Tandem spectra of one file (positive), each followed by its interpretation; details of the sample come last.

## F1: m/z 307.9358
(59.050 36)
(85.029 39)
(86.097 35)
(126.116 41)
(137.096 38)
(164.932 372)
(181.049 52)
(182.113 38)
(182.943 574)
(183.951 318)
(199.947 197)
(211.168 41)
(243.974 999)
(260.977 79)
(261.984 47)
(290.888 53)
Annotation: Likely inorganic or metal-containing ion. Eluted at 7.5 min.

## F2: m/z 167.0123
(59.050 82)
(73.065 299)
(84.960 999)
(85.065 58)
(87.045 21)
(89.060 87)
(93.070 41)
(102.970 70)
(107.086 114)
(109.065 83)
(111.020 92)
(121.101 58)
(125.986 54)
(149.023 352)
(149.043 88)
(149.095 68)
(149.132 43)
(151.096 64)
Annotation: Likely inorganic or metal-containing ion. A better scan would help confirm this. Eluted at 7.8 min.

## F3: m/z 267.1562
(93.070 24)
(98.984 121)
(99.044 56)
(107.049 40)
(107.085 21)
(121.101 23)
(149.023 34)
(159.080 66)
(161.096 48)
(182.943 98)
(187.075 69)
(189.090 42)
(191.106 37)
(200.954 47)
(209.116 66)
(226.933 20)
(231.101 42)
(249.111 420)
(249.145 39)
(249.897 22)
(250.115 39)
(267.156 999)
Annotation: No confident formula. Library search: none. Eluted at 7.8 min.

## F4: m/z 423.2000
(107.049 41) (C7H7O+)
(131.049 59) (C9H7O+)
(133.065 36)
(137.096 78) (C9H13O+)
(161.059 72) (C10H9O2+)
(161.096 105) (C11H13O+)
(163.075 161) (C10H11O2+)
(165.090 99) (C10H13O2+)
(167.070 999) (C9H11O3+)
(168.074 60)
(181.086 34)
(189.091 58) (C12H13O2+)
(193.085 181) (C11H13O3+)
(207.101 67) (C12H15O3+)
(233.118 42) (C14H17O3+ loss of C8H14O5)
Annotation: [M+H]+ of C22H30O8; best candidate, uncertain: 5,5'-Dimethoxysecoisolariciresinol, COc1cc(CC(CO)C(CO)Cc2cc(OC)c(O)c(OC)c2)cc(OC)c1O. Class: Dibenzylbutane lignans. Eluted at 7.6 min.
Ranked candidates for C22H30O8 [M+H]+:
- 5,5'-Dimethoxysecoisolariciresinol, COc1cc(CC(CO)C(CO)Cc2cc(OC)c(O)c(OC)c2)cc(OC)c1O 53%
- COc1cc(CC(O)C(O)CC(O)CCc2cc(OC)c(O)c(OC)c2)ccc1O 4%
- not listed 43%

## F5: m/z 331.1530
(91.054 999) (C7H7+)
(92.058 68)
(98.984 662)
(99.044 65) (C5H7O2+)
(114.092 89)
(137.059 404) (C8H9O2+ loss of C11H14O3)
(149.023 425) (C8H5O3+ loss of C11H18O2)
(149.060 235) (C9H9O2+ loss of C10H14O3)
(150.027 61)
(151.075 741) (C9H11O2+ loss of C10H12O3)
(163.075 109) (C10H11O2+ loss of C9H12O3)
(181.049 103) (C9H9O4+ loss of C10H14O)
(189.091 256) (C12H13O2+ loss of C7H10O3)
(195.080 80) (C14H11O+ loss of C5H12O4)
(209.117 308) (C12H17O3+ loss of C7H6O2)
(221.097 63) (C16H13O+ loss of C3H10O4)
(227.105 341) (C15H15O2+ loss of C4H8O3)
(253.085 180) (C16H13O3+ loss of C3H10O2)
(253.122 212) (C17H17O2+ loss of C2H6O3)
(255.100 345) (C16H15O3+ loss of C3H8O2)
(285.110 62) (C17H17O4+ loss of C2H6O)
(287.128 107) (C17H19O4+ loss of C2H4O)
Annotation: C19H23O5+; most likely C19H22O5 as [M+H]+. No structure assigned. Eluted at 7.6 min.

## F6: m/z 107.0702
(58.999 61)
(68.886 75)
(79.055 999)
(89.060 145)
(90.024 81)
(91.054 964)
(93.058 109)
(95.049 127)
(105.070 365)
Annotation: Composition C4H11O3+; not identified further. A better scan would help confirm this. Much of the strong signal is not assigned to this ion. Eluted at 7.5 min.

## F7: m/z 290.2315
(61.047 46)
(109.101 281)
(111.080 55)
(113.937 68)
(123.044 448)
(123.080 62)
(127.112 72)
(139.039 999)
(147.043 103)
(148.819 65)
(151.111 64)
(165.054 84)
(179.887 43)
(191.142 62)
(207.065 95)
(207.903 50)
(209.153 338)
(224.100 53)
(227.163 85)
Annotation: Ion formula probably C15H32NO4+. Eluted at 7.6 min.

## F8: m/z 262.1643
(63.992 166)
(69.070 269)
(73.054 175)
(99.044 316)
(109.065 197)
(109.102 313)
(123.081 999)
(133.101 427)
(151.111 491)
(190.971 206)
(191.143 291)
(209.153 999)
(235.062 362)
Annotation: Small ions: 109.102 C8H13+, 99.044 C5H7O2+, 69.070 C5H9+. No confident formula. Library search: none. Eluted at 7.6 min.

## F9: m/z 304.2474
(69.070 776) (C5H9+)
(70.074 21)
(93.070 25)
(99.044 35)
(111.117 999) (C8H15+ loss of C8H19NO4)
(112.120 64)
(113.060 63) (C6H9O2+ loss of C10H25NO2)
(123.080 24)
(125.096 24)
(133.101 25)
(137.059 129) (C8H9O2+ loss of C8H25NO2)
(139.038 126)
(151.039 23)
(151.111 65) (C10H15O+ loss of C6H19NO3)
(163.111 24)
(175.112 24)
(181.122 27)
(215.143 22)
(233.152 62)
(249.186 52)
(251.163 60)
Annotation: Tentatively 2,2,4-Trimethyl-1,3-pentadienol diisobutyrate, CC(C)C(=O)OCC(C)(C)C(OC(=O)C(C)C)C(C)C or a related isomer (C16H30O4, [M+NH4]+). Eluted at 7.8 min.
Ranked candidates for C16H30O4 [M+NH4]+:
- 2,2,4-Trimethyl-1,3-pentadienol diisobutyrate, CC(C)C(=O)OCC(C)(C)C(OC(=O)C(C)C)C(C)C 25%
- 2,4,4-trimethylpentane-1,3-diyl bis(2-methylpropanoate), CC(C)C(=O)OCC(C)C(OC(=O)C(C)C)C(C)(C)C 5%
- (3-butanoyloxy-2,2,4-trimethylpentyl) butanoate, CCCC(=O)OCC(C)(C)C(OC(=O)CCC)C(C)C 4%
- not listed 66%

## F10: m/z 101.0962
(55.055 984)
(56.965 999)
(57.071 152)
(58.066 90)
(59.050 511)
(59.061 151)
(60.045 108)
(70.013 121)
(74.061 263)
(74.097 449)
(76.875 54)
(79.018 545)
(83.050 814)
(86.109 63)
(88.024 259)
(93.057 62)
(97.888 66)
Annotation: Ion formula probably C6H13O+. A better scan would help confirm this. Much of the strong signal is not assigned to this ion. Eluted at 7.8 min.

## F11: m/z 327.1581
(95.050 27)
(98.984 999)
(103.055 43) (C8H7+)
(105.070 24)
(109.065 32)
(114.092 38)
(121.065 38)
(123.080 25)
(131.049 92) (C9H7O+ loss of C11H16O3)
(133.064 307) (C9H9O+ loss of C11H14O3)
(135.080 51) (C9H11O+ loss of C11H12O3)
(137.059 761) (C8H9O2+ loss of C12H14O2)
(138.063 31)
(145.064 40)
(151.075 146) (C9H11O2+ loss of C11H12O2)
(163.075 528) (C10H11O2+ loss of C10H12O2)
(175.075 24)
(177.091 24)
(203.106 44) (C13H15O2+ loss of C7H8O2)
(240.084 25)
(263.107 22)
(295.133 48) (C19H19O3+ loss of CH4O)
Annotation: Composition C20H23O4+; not identified further. Eluted at 7.6 min.
Ranked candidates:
- Secoisolariciresinol, COc1cc(CC(CO)C(CO)Cc2ccc(O)c(OC)c2)ccc1O as [M+H-2H2O]+ 30%
- CC=Cc1cc(OC)c2c(c1)C(C)C(c1ccc(O)c(OC)c1)O2 as [M+H]+ 5%
- not listed 65%

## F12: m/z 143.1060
(55.055 442) (C4H7+ loss of C4H8O2)
(67.055 94) (C5H7+ loss of C3H8O2)
(69.070 189) (C5H9+ loss of C3H6O2)
(70.013 51)
(71.050 264) (C4H7O+ loss of C4H8O)
(78.997 92)
(79.018 228)
(79.055 119) (C6H7+ loss of C2H8O2)
(81.070 163) (C6H9+ loss of C2H6O2)
(83.049 97) (C5H7O+ loss of C3H8O)
(83.086 352) (C6H11+ loss of C2H4O2)
(84.960 999)
(85.065 207) (C5H9O+ loss of C3H6O)
(88.024 99)
(97.065 170) (C6H9O+ loss of C2H6O)
(97.101 662) (C7H13+ loss of CH2O2)
(102.013 244)
(107.086 280) (C8H11+ loss of 2 H2O)
(120.023 383)
(125.023 290)
(125.096 334) (C8H13O+ loss of H2O)
(143.106 171) (precursor)
Annotation: Composition C8H15O2+; not identified further. Possibly formed in the source. Eluted at 7.7 min.

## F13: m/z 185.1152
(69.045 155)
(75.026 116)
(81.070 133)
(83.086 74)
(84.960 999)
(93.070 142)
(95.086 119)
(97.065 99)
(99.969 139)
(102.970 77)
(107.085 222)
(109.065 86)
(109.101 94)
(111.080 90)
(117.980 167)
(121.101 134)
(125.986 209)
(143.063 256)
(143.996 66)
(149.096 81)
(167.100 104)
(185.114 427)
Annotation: Ion formula probably C10H17O3+. A better scan would help confirm this. Much of the strong signal is not assigned to this ion. Eluted at 7.7 min.

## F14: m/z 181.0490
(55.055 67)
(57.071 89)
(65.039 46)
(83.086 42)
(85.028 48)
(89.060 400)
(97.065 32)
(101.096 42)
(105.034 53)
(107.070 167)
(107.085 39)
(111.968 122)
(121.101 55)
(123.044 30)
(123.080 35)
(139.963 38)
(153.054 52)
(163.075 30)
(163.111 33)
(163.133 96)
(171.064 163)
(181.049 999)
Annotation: Ion formula probably C9H9O4+. Eluted at 7.7 min.

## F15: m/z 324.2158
(57.070 100) (C4H9+)
(60.994 46)
(63.917 39)
(72.081 105) (C4H10N+)
(72.919 49)
(85.084 43)
(86.097 113) (C5H12N+)
(149.023 999) (C8H5O3+ loss of C10H25NO)
(150.027 54)
(155.839 49)
(181.050 192) (C9H9O4+ loss of C9H21N)
(262.753 60)
Annotation: Tentatively CCCCCCCC(C)NC(Cc1ccc(O)c(O)c1)C(=O)O or a related isomer (C18H29NO4, [M+H]+). Class: Benzene and substituted derivatives. Eluted at 7.5 min.
Ranked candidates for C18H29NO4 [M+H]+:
- CCCCCCCC(C)NC(Cc1ccc(O)c(O)c1)C(=O)O 36%
- not listed 64%

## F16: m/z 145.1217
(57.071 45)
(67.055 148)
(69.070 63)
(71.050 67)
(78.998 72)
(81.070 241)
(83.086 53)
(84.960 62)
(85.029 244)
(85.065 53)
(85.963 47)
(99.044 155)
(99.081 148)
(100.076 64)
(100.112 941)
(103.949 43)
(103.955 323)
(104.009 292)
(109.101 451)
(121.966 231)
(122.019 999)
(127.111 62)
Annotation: C8H17O2+; most likely C8H16O2 as [M+H]+. No structure assigned. Much of the strong signal is not assigned to this ion. Eluted at 7.6 min.

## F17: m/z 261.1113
(85.065 30) (C5H9O+ loss of C10H8O3)
(99.044 17) (C5H7O2+ loss of C10H10O2)
(109.101 106) (C8H13+ loss of C7H4O4)
(111.081 27) (C7H11O+ loss of C8H6O3)
(113.060 18) (C6H9O2+ loss of C9H8O2)
(121.102 18) (C9H13+ loss of C6H4O4)
(125.096 74) (C8H13O+ loss of C7H4O3)
(127.075 20) (C7H11O2+ loss of C8H6O2)
(127.111 17)
(133.101 26) (C10H13+ loss of C5H4O4)
(143.106 103)
(149.096 91) (C10H13O+ loss of C5H4O3)
(151.112 18)
(179.106 22) (C11H15O2+ loss of C4H2O2)
(189.090 26) (C12H13O2+ loss of C3H4O2)
(191.059 19)
(207.101 25) (C12H15O3+ loss of C3H2O)
(207.137 68)
(209.152 52)
(219.052 17)
(227.162 23)
(261.112 999) (precursor)
Annotation: Ion formula probably C15H17O4+. Eluted at 7.6 min.

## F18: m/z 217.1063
(55.055 112) (C4H7+ loss of C6H10O5)
(57.070 48) (C4H9+ loss of C6H8O5)
(67.054 48) (C5H7+ loss of C5H10O5)
(69.070 999) (C5H9+ loss of C5H8O5)
(83.049 159) (C5H7O+ loss of C5H10O4)
(83.086 57) (C6H11+ loss of C4H6O5)
(89.060 202) (C4H9O2+ loss of C6H8O3)
(97.102 32)
(101.060 130) (C5H9O2+ loss of C5H8O3)
(107.086 57) (C8H11+ loss of C2H6O5)
(111.044 443) (C6H7O2+ loss of C4H10O3)
(111.117 599) (C8H15+ loss of C2H2O5)
(125.096 53) (C8H13O+ loss of C2H4O4)
(129.055 48) (C6H9O3+ loss of C4H8O2)
(129.070 49)
(129.128 40) (C8H17O+ loss of C2O4)
(155.070 817) (C8H11O3+ loss of C2H6O2)
(173.081 832) (C8H13O4+ loss of C2H4O)
(176.984 39)
(177.008 36)
(199.096 59) (C10H15O4+ loss of H2O)
(217.105 851) (precursor)
Annotation: C10H17O5+; most likely C10H16O5 as [M+H]+. No structure assigned. Eluted at 7.5 min.
Ranked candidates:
- Lactone G (AA-DEG), O=C1CCCCC(=O)OCCOCCO1 as [M+H]+ 30%
- bis(2-hydroxyethyl) hexanedioate, O=C(CCCCC(=O)OCCO)OCCO as [M+H-H2O]+ 10%
- 6-[2-(2-hydroxyethoxy)ethoxy]-6-oxohexanoic acid, O=C(O)CCCCC(=O)OCCOCCO as [M+H-H2O]+ 3%
- not listed 57%

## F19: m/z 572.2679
(131.049 37)
(145.064 24)
(151.075 47) (C9H11O2+)
(161.059 61) (C10H9O2+)
(163.075 242) (C10H11O2+)
(167.070 999) (C9H11O3+)
(168.073 53)
(177.090 46) (C11H13O2+)
(179.070 42) (C10H11O3+)
(181.049 51) (C9H9O4+)
(181.085 100) (C10H13O3+)
(187.075 36)
(193.085 344) (C11H13O3+)
(194.089 25)
(201.090 33)
(219.101 37)
(233.116 75) (C14H17O3+)
(237.111 43) (C13H17O4+)
(249.111 176) (C14H17O4+)
(250.115 173)
(323.126 43)
(355.152 68)
Annotation: Tentatively Ssioriside, COc1cc(CC(CO)C(COC2OCC(O)C(O)C2O)Cc2cc(OC)c(O)c(OC)c2)cc(OC)c1O or a related isomer (C27H38O12, [M+NH4]+). Eluted at 7.6 min.
Ranked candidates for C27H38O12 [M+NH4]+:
- Ssioriside, COc1cc(CC(CO)C(COC2OCC(O)C(O)C2O)Cc2cc(OC)c(O)c(OC)c2)cc(OC)c1O 67%
- not listed 33%

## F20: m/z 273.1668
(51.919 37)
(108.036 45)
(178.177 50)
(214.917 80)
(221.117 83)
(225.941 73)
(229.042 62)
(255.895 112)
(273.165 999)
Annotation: Ion formula probably C12H26NaO5+. Another ion of the same compound would help confirm this. Eluted at 7.5 min.

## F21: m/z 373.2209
(81.070 46) (C6H9+)
(86.097 39)
(93.070 32)
(95.086 252) (C7H11+)
(107.086 113) (C8H11+)
(109.101 681) (C8H13+)
(110.104 34)
(119.085 332) (C9H11+)
(121.101 129) (C9H13+)
(123.080 74) (C8H11O+)
(133.101 223) (C10H13+)
(135.116 999) (C10H15+)
(136.120 83)
(137.096 108) (C9H13O+)
(149.132 44) (C11H17+)
(151.111 42) (C10H15O+)
(151.148 115) (C11H19+)
(175.148 640) (C13H19+ loss of C6H14O7)
(176.152 45)
(193.158 593) (C13H21O+ loss of C6H12O6)
(194.162 37)
(211.168 177) (C13H23O2+ loss of C6H10O5)
Annotation: C19H33O7+; most likely C19H32O7 as [M+H]+. No structure assigned. Class: Fatty Acyls. Eluted at 7.7 min.
Ranked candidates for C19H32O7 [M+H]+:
- CC1=CC(=O)CC(C)(C)C1CCC(C)OC1OC(CO)C(O)C(O)C1O 12%
- not listed 88%

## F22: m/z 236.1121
(57.034 69) (C3H5O+ loss of C6H13NO5)
(59.050 128) (C3H7O+ loss of C6H11NO5)
(81.070 85) (C6H9+ loss of C3H9NO6)
(87.044 73) (C4H7O2+ loss of C5H11NO4)
(89.060 116) (C4H9O2+ loss of C5H9NO4)
(101.060 431) (C5H9O2+ loss of C4H9NO4)
(109.065 106) (C7H9O+ loss of C2H9NO5)
(111.014 102)
(113.060 98) (C6H9O2+ loss of C3H9NO4)
(113.964 91)
(127.075 124) (C7H11O2+ loss of C2H7NO4)
(133.101 68)
(137.060 135) (C8H9O2+ loss of CH9NO4)
(155.069 64) (C8H11O3+ loss of CH7NO3)
(159.065 999) (C7H11O4+ loss of C2H7NO2)
(172.943 89)
(179.107 93)
(183.065 471) (C9H11O4+ loss of 2 H2O + NH3)
(186.913 71)
(201.076 363) (C9H13O5+ loss of H2O + NH3)
(218.107 64)
(219.101 102)
Annotation: Ion formula probably C9H18NO6+. Eluted at 7.5 min.
Ranked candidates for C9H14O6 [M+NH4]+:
- triacetin, CC(=O)OCC(COC(C)=O)OC(C)=O 22%
- not listed 78%

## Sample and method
Listed for the study as a whole: Bacteria, Fungi
Mass spectrometer: Q Exactive Plus
Study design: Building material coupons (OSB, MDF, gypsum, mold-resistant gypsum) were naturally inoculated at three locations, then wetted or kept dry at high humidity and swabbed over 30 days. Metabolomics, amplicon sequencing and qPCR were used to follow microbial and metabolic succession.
Material: building material coupon swab
Setting: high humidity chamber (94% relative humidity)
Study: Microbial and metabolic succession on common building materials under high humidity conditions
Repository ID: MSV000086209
